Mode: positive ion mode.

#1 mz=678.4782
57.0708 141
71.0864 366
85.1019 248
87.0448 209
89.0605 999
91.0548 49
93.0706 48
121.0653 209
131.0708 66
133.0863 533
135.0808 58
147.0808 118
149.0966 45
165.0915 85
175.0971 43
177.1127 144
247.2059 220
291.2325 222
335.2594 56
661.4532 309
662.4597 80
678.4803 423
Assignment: [M+NH4]+ of C35H64O11; a weak lead is CC(C)CCCCCCc1ccc(OCCOCCOCCOCCOCCOCCOCCOCCOCCOCCO)cc1 or something close to it. Likely class: Phenol ethers. RT = 189 s.
Peak formulas, by exact mass: 57.0708 C4H9+; 71.0864 C5H11+; 85.1019 C6H13+; 87.0448 C4H7O2+; 89.0605 C4H9O2+; 91.0548 C7H7+; 93.0706 C7H9+; 121.0653 C8H9O+; 131.0708 C6H11O3+; 133.0863 C6H13O3+; 135.0808 C9H11O+; 147.0808 C10H11O+; 149.0966 C10H13O+; 165.0915 C10H13O2+; 175.0971 C8H15O4+; 177.1127 C8H17O4+; 247.2059 C17H27O+; 291.2325 C19H31O2+; 335.2594 C21H35O3+; 661.4532 C35H65O11+ loss of NH3; 678.4803 C35H68NO11+ (precursor)
Possible structures for C35H64O11 [M+NH4]+ (probability): CCCCCCCCCc1ccc(OCCOCCOCCOCCOCCOCCOCCOCCOCCOCCO)cc1: 29%; CCCCCCC(C)(C)c1ccc(OCCOCCOCCOCCOCCOCCOCCOCCOCCOCCO)cc1: 14%; CC(C)C(C)CC(C)(C)c1ccc(OCCOCCOCCOCCOCCOCCOCCOCCOCCOCCO)cc1: 6%; CC(C)CCCCCCc1ccc(OCCOCCOCCOCCOCCOCCOCCOCCOCCOCCO)cc1: 3%; not listed: 48%

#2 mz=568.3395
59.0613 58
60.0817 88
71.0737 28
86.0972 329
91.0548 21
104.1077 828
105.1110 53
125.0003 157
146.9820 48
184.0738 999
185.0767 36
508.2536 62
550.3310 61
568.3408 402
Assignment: A weak lead: LPC 22:6, C30H50NO7P, [M+H]+. RT = 186 s.
Peak formulas, by exact mass: 60.0817 C3H10N+; 86.0972 C5H12N+; 104.1077 C5H14NO+; 125.0003 C2H6O4P+; 550.3310 C30H49NO6P+ loss of H2O; 568.3408 C30H51NO7P+ (precursor)

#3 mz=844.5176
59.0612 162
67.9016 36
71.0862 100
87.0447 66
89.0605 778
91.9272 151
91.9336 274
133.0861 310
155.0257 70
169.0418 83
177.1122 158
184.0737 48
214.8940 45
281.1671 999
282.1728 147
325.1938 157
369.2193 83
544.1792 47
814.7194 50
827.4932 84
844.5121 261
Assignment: By mass alone: 89.0605 C4H9O2+, 87.0447 C4H7O2+, 71.0862 C5H11+, 59.0612 C2H7N2+. RT = 186 s

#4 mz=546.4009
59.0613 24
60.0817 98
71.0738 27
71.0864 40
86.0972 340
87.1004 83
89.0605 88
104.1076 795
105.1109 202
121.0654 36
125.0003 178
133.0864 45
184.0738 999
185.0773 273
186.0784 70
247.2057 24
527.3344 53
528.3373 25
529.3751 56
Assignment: By mass alone: 104.1076 C5H14NO+, 89.0605 C4H9O2+, 86.0972 C5H12N+, 60.0817 C3H10N+. RT = 190 s

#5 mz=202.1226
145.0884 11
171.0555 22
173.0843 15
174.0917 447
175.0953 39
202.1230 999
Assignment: Tentatively 6-ethoxy-2,4-dimethylquinoline, CCOc1ccc2nc(C)cc(C)c2c1 (C13H15NO, [M+H]+). RT = 189 s.
Peak formulas, by exact mass: 174.0917 C11H12NO+ loss of C2H4; 202.1230 C13H16NO+ (precursor)
Possible structures for C13H15NO [M+H]+ (probability): 6-ethoxy-2,4-dimethylquinoline, CCOc1ccc2nc(C)cc(C)c2c1: 66%; not listed: 34%

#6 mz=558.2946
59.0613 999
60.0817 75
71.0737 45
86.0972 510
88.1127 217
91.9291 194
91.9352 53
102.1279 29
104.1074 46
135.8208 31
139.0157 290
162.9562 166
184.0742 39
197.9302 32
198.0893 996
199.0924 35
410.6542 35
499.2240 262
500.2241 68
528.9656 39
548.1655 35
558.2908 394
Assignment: Ion formula probably C26H50KNO7P+. Another ion of the same compound would help confirm this. RT = 188 s.
Peak formulas, by exact mass: 60.0817 C3H10N+; 86.0972 C5H12N+; 88.1127 C5H14N+; 104.1074 C5H14NO+; 162.9562 C2H5KO4P+; 499.2240 C23H41KO7P+ loss of C3H9N; 500.2241 C22H40KNO7P+ loss of C4H10

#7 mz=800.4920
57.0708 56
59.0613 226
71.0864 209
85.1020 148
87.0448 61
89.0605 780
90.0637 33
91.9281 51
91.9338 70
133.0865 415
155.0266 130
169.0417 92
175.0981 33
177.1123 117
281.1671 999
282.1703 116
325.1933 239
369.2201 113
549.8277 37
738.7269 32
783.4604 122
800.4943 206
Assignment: By mass alone: 89.0605 C4H9O2+, 87.0448 C4H7O2+, 85.1020 C6H13+, 71.0864 C5H11+, 59.0613 C2H7N2+, 57.0708 C4H9+. RT = 189 s

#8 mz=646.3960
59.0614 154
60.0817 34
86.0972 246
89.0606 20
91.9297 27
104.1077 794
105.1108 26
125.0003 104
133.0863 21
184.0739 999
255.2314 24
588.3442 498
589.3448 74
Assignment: By mass alone: 104.1077 C5H14NO+, 86.0972 C5H12N+, 59.0614 C2H7N2+. RT = 188 s

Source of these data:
Species: Homo sapiens
MS platform: Q-Exactive
Preparation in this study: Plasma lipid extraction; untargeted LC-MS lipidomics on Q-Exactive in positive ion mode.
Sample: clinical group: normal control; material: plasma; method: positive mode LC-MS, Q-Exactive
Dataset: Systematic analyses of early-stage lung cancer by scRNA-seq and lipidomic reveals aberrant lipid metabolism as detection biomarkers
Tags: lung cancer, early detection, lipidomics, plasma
